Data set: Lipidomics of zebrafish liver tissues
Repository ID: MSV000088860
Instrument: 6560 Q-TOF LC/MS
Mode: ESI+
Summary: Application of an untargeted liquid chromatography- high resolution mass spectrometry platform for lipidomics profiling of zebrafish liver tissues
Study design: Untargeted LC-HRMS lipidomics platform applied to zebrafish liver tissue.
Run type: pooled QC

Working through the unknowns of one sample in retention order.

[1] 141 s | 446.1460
430.116: 18
429.119: 100 [C22H21O9+]
340.241: 6
175.146: 21
Assignment: Ion C22H24NO9+, likely [M+NH4]+ of C22H20O9; structure open. A better scan would help confirm this.
Structure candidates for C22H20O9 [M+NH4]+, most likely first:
- O=C1OCCOCCOC(=O)c2ccc(cc2)C(=O)OCCOC(=O)c2ccc1cc2, p=0.32
- O=C1OCCOCCOC(=O)c2cccc(c2)C(=O)OCCOC(=O)c2cccc1c2, p=0.18
- something else, p=0.50

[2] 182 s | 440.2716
424.334: 5
423.334: 36
360.244: 5
283.174: 71 [C12H27O7+]
221.136: 5 [C14H21S+]
199.990: 6
198.991: 35 [C4H7O7S+]
180.980: 90 [C4H5O6S+]
133.087: 9
117.018: 9 [C4H5O4+]
101.024: 40 [C4H5O3+]
100.007: 6
99.118: 10 [C7H15+]
99.009: 10
89.058: 20
85.100: 8
72.089: 5
71.086: 100 [C5H11+]
Assignment: Tentatively Docusate, CCCCC(CC)COC(=O)CC(C(=O)OCC(CC)CCCC)S(=O)(=O)O (C20H38O7S, [M+NH4]+). Likely class: Fatty Acyls. A better scan would help confirm this.
Structure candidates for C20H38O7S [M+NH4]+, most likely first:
- Docusate, CCCCC(CC)COC(=O)CC(C(=O)OCC(CC)CCCC)S(=O)(=O)O, p=0.51
- 1,4-dioctoxy-1,4-dioxobutane-2-sulfonic acid, CCCCCCCCOC(=O)CC(C(=O)OCCCCCCCC)S(=O)(=O)O, p=0.09
- 1,4-di(octan-3-yloxy)-1,4-dioxobutane-2-sulfonic acid, CCCCCC(CC)OC(=O)CC(C(=O)OC(CC)CCCCC)S(=O)(=O)O, p=0.08
- 1,4-di(octan-2-yloxy)-1,4-dioxobutane-2-sulfonic acid, CCCCCCC(C)OC(=O)CC(C(=O)OC(C)CCCCCC)S(=O)(=O)O, p=0.04
- 4-hexadecoxy-4-oxo-2-sulfobutanoic acid, CCCCCCCCCCCCCCCCOC(=O)CC(C(=O)O)S(=O)(=O)O, p=0.03
- something else, p=0.25

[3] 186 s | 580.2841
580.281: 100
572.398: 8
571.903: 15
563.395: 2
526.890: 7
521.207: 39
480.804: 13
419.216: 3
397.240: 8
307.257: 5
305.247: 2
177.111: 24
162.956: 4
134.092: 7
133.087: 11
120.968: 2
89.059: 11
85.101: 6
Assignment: Precursor loses C3H9N to 521.207. Fragments with one fitting formula: 133.087 C6H13O3+, 89.059 C4H9O2+, 85.101 C6H13+. Possible markers: 133.087 (polyethylene glycol unit), 89.059 (polyethylene glycol unit). No formula scored well. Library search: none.

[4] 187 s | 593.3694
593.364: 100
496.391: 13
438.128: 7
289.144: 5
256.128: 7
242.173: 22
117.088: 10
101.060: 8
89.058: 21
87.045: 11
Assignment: Fragments with one fitting formula: 101.060 C5H9O2+, 87.045 C4H7O2+. No formula scored well. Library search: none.

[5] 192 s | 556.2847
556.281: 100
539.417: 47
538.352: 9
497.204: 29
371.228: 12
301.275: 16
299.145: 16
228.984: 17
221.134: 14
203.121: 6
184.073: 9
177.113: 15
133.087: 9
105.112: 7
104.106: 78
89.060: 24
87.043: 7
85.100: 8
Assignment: Precursor loses C3H9N to 497.204. Fragments with one fitting formula: 104.106 C5H14NO+, 89.060 C4H9O2+, 87.043 C4H7O2+. Possible markers: 104.106 (choline), 89.060 (polyethylene glycol unit). No formula scored well. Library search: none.

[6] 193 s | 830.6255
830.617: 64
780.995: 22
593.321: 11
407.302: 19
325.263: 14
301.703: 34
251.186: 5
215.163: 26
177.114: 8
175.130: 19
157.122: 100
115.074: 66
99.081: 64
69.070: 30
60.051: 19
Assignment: Fragments with one fitting formula: 99.081 C6H11O+, 69.070 C5H9+. No formula scored well. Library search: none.

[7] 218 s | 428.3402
177.029: 31
91.102: 5
91.054: 100 [C7H7+]
84.080: 26
71.086: 34 [C5H11+]
Assignment: Ion formula probably C24H46NO5+.

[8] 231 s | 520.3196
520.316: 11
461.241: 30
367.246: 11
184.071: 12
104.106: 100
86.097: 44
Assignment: Precursor loses C3H9N to 461.241. Fragments with one fitting formula: 104.106 C5H14NO+, 86.097 C5H12N+. Possible markers: 104.106 (choline). No formula scored well. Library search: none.

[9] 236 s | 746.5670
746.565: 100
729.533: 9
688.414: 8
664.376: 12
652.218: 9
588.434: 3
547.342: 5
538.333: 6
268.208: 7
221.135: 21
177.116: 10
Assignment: Ion C37H80NO13+, likely [M+NH4]+ of C37H76O13; structure open.

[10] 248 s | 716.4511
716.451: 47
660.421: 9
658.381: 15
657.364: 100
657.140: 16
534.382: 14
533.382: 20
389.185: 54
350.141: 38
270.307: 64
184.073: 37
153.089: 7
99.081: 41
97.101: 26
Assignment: Ion formula probably C35H68NNaO10P+. This ion alone may not settle the call.

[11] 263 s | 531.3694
531.365: 100 [C30H52NaO6+ precursor]
473.309: 17
325.213: 20 [C20H30NaO2+]
69.071: 52 [C5H9+]
Assignment: Ion formula probably C30H52NaO6+.

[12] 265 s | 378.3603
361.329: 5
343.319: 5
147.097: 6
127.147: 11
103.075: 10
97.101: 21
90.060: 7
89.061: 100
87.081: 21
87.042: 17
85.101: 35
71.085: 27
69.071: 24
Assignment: Fragments with one fitting formula: 97.101 C7H13+, 87.081 C5H11O+, 85.101 C6H13+, 71.085 C5H11+. No formula scored well. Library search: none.

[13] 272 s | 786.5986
443.372: 12
312.301: 14
311.295: 100 [C20H39O2+]
172.118: 9
133.085: 15 [C6H13O3+]
Assignment: Tentatively CCCCCCCCCCCCCCCCCC(=O)OCCOCCOCCOCCOCCOCCOCCOCCOCCOCCOCCO or a related isomer (C40H80O13, [M+NH4]+).
Structure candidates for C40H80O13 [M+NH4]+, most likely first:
- CCCCCCCCCCCCCCCCCC(=O)OCCOCCOCCOCCOCCOCCOCCOCCOCCOCCOCCO, p=0.66
- something else, p=0.34

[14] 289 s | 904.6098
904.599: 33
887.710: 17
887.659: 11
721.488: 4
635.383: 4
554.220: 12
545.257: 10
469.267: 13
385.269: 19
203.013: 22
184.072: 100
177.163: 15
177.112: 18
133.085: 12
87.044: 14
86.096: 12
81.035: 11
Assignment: Fragments with one fitting formula: 87.044 C4H7O2+, 86.096 C5H12N+. No formula scored well. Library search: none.

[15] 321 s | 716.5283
471.306: 8 [C22H48O8P+]
313.271: 13
307.279: 8
306.280: 100 [C20H36NO+]
305.249: 4 [C20H33O2+]
298.345: 11 [C20H44N+]
282.279: 35 [C18H36NO+]
223.056: 7
175.109: 7
164.921: 12
157.101: 10 [C12H13+]
71.085: 10 [C5H11+]
Assignment: Ion C39H75NO8P+, likely [M+H]+ of C39H74NO8P; structure open.
Structure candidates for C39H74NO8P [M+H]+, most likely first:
- LNAPE 16:0/N-18:2, CCCCCC=CCC=CCCCCCCCC(=O)NCCOP(=O)(O)OCC(O)COC(=O)CCCCCCCCCCCCCCC, p=0.30
- CCCCCC=CCC=CCCCCCCCC(=O)NCCOP(=O)(O)OCC(COCCCCCCCCCCCCCC)OC(C)=O, p=0.11
- CCCCCC=CCC=CCCCCCCCC(=O)NCCOP(=O)(O)OCC(COCCCCCCCCCCC(C)C)OC(=O)CC, p=0.06
- CCCCCC=CCC=CCCCCCCCC(=O)NCCOP(=O)(O)OCC(CO)OC(=O)CCCCCCCCCCCCCCC (in silico), p=0.03
- something else, p=0.50

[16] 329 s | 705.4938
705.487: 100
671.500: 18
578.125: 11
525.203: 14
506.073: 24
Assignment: Ion formula probably C43H70NaO4S+.

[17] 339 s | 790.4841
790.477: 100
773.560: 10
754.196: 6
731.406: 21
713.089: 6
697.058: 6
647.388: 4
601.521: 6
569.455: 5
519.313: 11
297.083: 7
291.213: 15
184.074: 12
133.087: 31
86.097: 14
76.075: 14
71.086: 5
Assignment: Precursor loses C3H9N to 731.406. Fragments with one fitting formula: 86.097 C5H12N+, 76.075 C3H10NO+, 71.086 C5H11+. No formula scored well. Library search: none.

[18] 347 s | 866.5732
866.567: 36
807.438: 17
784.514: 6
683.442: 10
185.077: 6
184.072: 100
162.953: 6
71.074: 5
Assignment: Ion formula probably C49H82NNaO8P+. This ion alone may not settle the call.

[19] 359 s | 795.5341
788.465: 13
736.440: 37
631.467: 4
612.436: 6 [C34H63NO6P+]
611.493: 6
186.079: 44 [C11H10N2O+•]
185.075: 28
184.072: 100 [C5H15NO4P+]
162.953: 27 [C2N2O5P+]
126.000: 13
86.095: 8
60.080: 20 [C3H10N+]
Assignment: Ion formula probably C43H76N2O9P+.

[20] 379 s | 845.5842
845.577: 7 [C48H82N2O8P+ precursor]
787.460: 21
786.455: 13
786.171: 6
785.494: 5
663.472: 8
184.072: 100 [C5H15NO4P+]
162.955: 15
120.087: 9
Assignment: Ion formula probably C48H82N2O8P+.

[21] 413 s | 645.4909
645.484: 100 [C36H70O7P+ precursor]
627.521: 11
523.226: 4
461.288: 9
367.318: 17 [C23H43O3+]
163.148: 16 [C12H19+]
147.066: 6 [C6H11O4+]
76.074: 3
Assignment: Ion formula probably C36H70O7P+.

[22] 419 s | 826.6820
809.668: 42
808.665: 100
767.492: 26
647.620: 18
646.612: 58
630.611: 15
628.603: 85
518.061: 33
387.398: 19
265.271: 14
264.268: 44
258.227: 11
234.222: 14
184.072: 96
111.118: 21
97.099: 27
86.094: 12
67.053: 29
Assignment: Precursor loses H2O to 808.665, C6H12O6 to 646.612. Fragments with one fitting formula: 111.118 C8H15+. No formula scored well. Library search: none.

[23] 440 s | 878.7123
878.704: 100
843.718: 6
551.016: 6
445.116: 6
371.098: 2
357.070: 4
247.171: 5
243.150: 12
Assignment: Ion formula probably C49H98N3NaO6P+. This ion alone may not settle the call.

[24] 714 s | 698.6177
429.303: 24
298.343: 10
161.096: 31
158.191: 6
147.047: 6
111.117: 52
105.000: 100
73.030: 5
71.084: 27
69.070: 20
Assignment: Fragments with one fitting formula: 158.191 C10H24N+, 111.117 C8H15+, 69.070 C5H9+. No formula scored well. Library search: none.

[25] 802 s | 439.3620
238.102: 5
209.117: 11
89.061: 100
85.101: 12 [C6H13+]
Assignment: Ion formula probably C30H47O2+.
